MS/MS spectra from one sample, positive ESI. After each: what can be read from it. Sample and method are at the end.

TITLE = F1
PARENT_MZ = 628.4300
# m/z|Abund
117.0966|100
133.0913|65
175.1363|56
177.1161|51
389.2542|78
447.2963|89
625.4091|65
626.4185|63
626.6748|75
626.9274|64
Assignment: Likely siloxane background ion. A better scan would help confirm this. (p = 0.93). It comes off at 538 s.

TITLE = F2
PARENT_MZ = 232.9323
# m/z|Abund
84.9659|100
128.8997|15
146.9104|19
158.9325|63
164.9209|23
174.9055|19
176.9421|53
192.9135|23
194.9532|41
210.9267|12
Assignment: Likely inorganic or metal-containing ion. (p = 0.80). It comes off at 749 s.

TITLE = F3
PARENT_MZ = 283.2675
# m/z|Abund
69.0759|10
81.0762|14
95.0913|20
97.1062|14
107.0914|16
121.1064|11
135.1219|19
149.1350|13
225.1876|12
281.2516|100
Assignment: Tentative composition C18H35O2+. Some main peaks are unassigned, so the spectrum may be mixed. It comes off at 432 s.

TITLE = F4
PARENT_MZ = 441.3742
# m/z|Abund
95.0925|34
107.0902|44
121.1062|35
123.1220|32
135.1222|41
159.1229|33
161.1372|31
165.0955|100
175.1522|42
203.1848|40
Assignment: Ion C30H49O2+, likely [M+H]+ of C30H48O2; structure open. Some main peaks are unassigned, so the spectrum may be mixed. It comes off at 455 s.

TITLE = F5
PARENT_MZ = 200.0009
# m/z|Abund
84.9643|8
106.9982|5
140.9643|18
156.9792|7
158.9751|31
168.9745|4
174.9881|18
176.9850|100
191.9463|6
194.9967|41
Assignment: Likely inorganic or metal-containing ion. (p = 0.80). It comes off at 751 s.

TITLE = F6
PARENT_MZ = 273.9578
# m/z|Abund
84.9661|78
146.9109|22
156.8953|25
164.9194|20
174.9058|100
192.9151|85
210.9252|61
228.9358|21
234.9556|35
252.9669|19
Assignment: Likely inorganic or metal-containing ion. (p = 0.80). It comes off at 751 s.

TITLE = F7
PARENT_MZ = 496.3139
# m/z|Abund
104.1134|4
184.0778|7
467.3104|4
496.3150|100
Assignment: Tentative composition C26H43N2O7+. What was isolated is the M+1 isotope of that ion. (p = 0.56). It comes off at 432 s.

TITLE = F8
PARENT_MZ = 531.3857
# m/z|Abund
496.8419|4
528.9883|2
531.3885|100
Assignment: Tentative composition C27H56NaO8+. Another ion of the same compound would help confirm this. It comes off at 458 s.

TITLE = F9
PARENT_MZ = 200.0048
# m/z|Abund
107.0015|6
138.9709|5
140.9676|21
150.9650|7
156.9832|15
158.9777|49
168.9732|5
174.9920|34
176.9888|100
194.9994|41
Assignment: Likely inorganic or metal-containing ion. (p = 0.80). It comes off at 752 s.

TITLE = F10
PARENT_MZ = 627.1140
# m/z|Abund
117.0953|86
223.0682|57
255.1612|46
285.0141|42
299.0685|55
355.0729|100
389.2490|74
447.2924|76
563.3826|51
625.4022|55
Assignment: Likely siloxane background ion. A better scan would help confirm this. (p = 0.93). It comes off at 539 s.

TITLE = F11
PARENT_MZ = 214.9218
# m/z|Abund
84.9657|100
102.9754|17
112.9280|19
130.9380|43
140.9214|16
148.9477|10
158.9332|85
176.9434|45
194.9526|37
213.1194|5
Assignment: Likely inorganic or metal-containing ion. (p = 0.80). It comes off at 750 s.

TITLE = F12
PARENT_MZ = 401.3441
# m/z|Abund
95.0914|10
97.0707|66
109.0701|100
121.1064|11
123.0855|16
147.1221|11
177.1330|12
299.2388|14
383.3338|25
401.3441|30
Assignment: Ion C27H45O2+, likely [M+H]+ of C27H44O2; structure open. Some main peaks are unassigned, so the spectrum may be mixed. It comes off at 491 s.

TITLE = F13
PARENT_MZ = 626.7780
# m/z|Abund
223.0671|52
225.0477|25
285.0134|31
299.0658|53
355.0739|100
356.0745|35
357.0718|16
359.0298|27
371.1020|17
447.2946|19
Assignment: Likely siloxane background ion. (p = 0.95). It comes off at 540 s.

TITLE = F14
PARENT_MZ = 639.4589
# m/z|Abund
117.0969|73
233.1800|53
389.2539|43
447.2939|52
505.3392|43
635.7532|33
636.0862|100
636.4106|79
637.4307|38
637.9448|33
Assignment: Tentative composition C38H64NaO6+. Another ion of the same compound would help confirm this. Some main peaks are unassigned, so the spectrum may be mixed. It comes off at 514 s.

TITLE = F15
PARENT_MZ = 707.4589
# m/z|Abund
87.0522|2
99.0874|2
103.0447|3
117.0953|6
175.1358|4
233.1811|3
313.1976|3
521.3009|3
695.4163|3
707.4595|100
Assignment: Tentative composition C34H68NaO13+. A better scan would help confirm this. It comes off at 488 s.

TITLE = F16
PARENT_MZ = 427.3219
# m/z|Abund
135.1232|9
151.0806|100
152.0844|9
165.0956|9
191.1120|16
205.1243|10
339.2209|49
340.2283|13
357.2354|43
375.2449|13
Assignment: Ion C28H43O3+, likely [M+H]+ of C28H42O3; structure open. Some main peaks are unassigned, so the spectrum may be mixed. It comes off at 432 s.

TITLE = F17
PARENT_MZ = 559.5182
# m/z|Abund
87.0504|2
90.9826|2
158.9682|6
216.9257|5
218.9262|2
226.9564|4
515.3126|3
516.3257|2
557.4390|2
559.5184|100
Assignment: Likely inorganic or metal-containing ion. (p = 0.80). It comes off at 696 s.

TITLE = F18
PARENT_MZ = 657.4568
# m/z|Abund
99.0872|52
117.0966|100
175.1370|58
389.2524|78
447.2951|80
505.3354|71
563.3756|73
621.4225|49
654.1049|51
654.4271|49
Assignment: Tentative composition C34H66NaO10+. This spectrum alone may not be enough to confirm it. Some main peaks are unassigned, so the spectrum may be mixed. It comes off at 574 s.

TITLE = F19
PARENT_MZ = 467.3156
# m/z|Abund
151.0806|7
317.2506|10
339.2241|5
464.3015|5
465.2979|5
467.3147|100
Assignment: Tentative composition C28H44NaO4+. A better scan would help confirm this. It comes off at 434 s.

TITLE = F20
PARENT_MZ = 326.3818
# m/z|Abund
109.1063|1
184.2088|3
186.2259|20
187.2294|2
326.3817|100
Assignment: Ion formula C22H48N+; adduct and structure open. A better scan would help confirm this. It comes off at 440 s.

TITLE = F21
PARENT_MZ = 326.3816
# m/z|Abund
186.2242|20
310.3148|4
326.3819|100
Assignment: Tentatively Didecyl-dimethylammonium, CCCCCCCCCC[N+](C)(C)CCCCCCCCCC or a related isomer (C22H48N, [M]+). Likely class: Organonitrogen compounds. A better scan would help confirm this. (p = 0.59). It comes off at 455 s.
Annotated peaks: 186.2242 C12H28N+ | 326.3819 precursor
Possible structures for C22H48N [M]+ (probability): Didecyl-dimethylammonium, CCCCCCCCCC[N+](C)(C)CCCCCCCCCC 0.59 | dimethyl-bis(8-methylnonyl)azanium, CC(C)CCCCCCC[N+](C)(C)CCCCCCCC(C)C 0.03 | other 0.38

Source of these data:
Species: Mus musculus
Acquired on: impact
Sample metadata: health: Chagas disease (infected); method: LC-MS C18 positive ESI, maXis Impact; time: day 14 post-infection; material: feces; treatment: Trypanosoma cruzi infection (CL+Luc); latitude and longitude as deposited: 32.84 N, 117.26 W; extract: 50% methanol; infection phase: post
Keywords: Chagas, fecal, Trypanosoma cruzi
Repository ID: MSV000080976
